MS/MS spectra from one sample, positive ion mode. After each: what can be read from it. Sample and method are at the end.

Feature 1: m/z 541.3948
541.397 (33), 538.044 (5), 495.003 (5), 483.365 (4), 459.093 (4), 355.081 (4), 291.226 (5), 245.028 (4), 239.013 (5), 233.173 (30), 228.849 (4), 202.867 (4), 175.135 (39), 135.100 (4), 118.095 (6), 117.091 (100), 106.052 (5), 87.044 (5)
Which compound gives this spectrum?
Likely PPG (9), CC(O)COC(C)COC(C)COC(C)COC(C)COC(C)COC(C)COC(C)COC(C)CO (C27H56O10, [M+H]+). A better scan would help confirm this. Confidence 0.78. Retention 4.7 min.
Chance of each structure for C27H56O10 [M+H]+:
PPG (9), CC(O)COC(C)COC(C)COC(C)COC(C)COC(C)COC(C)COC(C)COC(C)CO: 78%
something else: 22%
Peaks:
m/z 87.044 C4H7O2+
m/z 117.091 C6H13O2+
m/z 135.100 C6H15O3+
m/z 541.397 precursor

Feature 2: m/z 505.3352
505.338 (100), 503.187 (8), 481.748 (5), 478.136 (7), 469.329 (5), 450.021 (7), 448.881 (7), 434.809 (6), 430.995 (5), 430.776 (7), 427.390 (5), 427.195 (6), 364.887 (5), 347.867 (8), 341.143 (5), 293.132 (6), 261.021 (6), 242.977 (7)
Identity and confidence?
Best ion formula, uncertain: C26H49O9+. A better scan would help confirm this. Retention 4.3 min.

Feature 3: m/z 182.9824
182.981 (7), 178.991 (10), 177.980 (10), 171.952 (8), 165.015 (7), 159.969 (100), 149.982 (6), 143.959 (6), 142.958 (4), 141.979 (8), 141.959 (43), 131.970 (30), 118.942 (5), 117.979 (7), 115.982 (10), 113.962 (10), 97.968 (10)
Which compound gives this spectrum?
Reads as inorganic or metal-containing ion. Confidence 0.80. Retention 1.0 min.

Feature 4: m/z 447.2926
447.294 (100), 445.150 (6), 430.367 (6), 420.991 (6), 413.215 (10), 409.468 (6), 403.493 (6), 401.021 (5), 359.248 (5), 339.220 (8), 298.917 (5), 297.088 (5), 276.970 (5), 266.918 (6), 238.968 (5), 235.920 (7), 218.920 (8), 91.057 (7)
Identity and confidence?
Best ion formula, uncertain: C21H44NaO8+. Another ion of the same compound would help confirm this. Retention 4.0 min.

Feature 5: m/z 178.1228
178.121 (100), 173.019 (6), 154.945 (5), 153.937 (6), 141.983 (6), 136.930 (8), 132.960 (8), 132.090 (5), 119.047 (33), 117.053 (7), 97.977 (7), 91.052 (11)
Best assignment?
Ion formula C11H16NO+; adduct and structure open. Retention 4.7 min.

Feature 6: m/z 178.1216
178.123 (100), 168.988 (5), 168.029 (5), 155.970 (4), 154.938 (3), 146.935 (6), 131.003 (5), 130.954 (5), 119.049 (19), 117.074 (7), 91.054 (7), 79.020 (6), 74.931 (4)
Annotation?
Best ion formula, uncertain: C11H16NO+. A better scan would help confirm this. Retention 2.9 min.

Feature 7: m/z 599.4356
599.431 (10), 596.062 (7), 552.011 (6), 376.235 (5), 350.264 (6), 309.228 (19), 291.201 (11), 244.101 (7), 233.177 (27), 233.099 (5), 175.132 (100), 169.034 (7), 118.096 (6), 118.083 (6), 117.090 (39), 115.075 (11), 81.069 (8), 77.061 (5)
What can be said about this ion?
Tentatively PPG (10), CC(O)COC(C)COC(C)COC(C)COC(C)COC(C)COC(C)COC(C)COC(C)COC(C)CO (C30H62O11, [M+H]+). Confidence 0.52. Retention 5.0 min.
Chance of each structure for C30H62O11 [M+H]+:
PPG (10), CC(O)COC(C)COC(C)COC(C)COC(C)COC(C)COC(C)COC(C)COC(C)COC(C)CO: 52%
CC(O)COC(C)COC(C)COC(C)COC(C)COCC(C)OCC(C)OCC(C)OCC(C)OCC(C)O: 19%
something else: 29%
Peaks:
m/z 77.061 C3H9O2+
m/z 81.069 C6H9+
m/z 115.075 C6H11O2+
m/z 117.090 C6H13O2+
m/z 169.034 C4H9O7+
m/z 175.132 C9H19O3+
m/z 309.228 C15H33O6+
m/z 599.431 precursor

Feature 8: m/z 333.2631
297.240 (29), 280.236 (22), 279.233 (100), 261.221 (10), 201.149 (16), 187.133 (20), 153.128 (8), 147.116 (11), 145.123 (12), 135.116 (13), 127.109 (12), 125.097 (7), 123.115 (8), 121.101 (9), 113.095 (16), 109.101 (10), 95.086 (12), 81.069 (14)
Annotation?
Ion formula C18H37O5+; adduct and structure open. A better scan would help confirm this. Retention 4.8 min.

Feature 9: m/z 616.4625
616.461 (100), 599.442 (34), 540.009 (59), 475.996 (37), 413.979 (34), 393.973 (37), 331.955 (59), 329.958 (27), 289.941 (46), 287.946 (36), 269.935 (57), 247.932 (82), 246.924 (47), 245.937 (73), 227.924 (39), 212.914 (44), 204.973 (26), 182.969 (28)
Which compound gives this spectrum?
Best ion formula, uncertain: C30H66NO11+. A better scan would help confirm this. Much of the strong signal is not assigned to this ion. Retention 5.0 min.

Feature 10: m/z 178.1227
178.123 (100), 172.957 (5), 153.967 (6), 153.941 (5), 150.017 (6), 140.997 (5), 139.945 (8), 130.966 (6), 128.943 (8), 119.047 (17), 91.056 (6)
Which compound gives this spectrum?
Best ion formula, uncertain: C11H16NO+. Retention 3.3 min.

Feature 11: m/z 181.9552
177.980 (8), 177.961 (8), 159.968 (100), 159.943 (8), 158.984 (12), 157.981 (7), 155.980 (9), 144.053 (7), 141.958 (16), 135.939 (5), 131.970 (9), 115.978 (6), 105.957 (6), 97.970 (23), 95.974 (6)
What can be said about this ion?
Reads as inorganic or metal-containing ion. Confidence 0.80. Retention 1.7 min.

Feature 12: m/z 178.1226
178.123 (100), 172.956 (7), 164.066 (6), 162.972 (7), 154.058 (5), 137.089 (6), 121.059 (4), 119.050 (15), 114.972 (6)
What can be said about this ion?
Best ion formula, uncertain: C11H16NO+. Retention 4.2 min.

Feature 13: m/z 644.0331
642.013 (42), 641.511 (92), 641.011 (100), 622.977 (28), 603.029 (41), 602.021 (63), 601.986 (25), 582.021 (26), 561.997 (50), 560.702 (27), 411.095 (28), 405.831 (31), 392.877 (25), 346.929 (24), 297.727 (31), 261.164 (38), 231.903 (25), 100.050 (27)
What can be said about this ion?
Neutral losses: C2H2O to 602.021, C3H6 to 601.986. Low-mass fragments fit 100.050 C3H6N3O+. No formula scored well. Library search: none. Retention 3.2 min.

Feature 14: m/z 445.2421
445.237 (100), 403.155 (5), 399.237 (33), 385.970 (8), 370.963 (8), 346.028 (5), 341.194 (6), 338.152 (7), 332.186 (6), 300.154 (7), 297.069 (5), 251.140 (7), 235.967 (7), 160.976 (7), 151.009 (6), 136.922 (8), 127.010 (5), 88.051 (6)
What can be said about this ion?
Best ion formula, uncertain: C20H38NaO9+. A better scan would help confirm this. Retention 5.0 min.

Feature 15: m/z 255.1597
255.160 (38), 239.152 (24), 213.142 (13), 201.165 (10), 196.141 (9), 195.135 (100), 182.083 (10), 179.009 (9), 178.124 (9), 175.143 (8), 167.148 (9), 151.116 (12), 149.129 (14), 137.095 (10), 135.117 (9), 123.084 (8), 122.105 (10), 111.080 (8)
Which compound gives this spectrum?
Best ion formula, uncertain: C14H23O4+. A better scan would help confirm this. Much of the strong signal is not assigned to this ion. Retention 4.5 min.

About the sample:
Acquired on: maXis
Study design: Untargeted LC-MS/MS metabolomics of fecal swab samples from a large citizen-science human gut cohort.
Run type: blank
Data set: AmericanGut3K dataset
Tags: Fecal
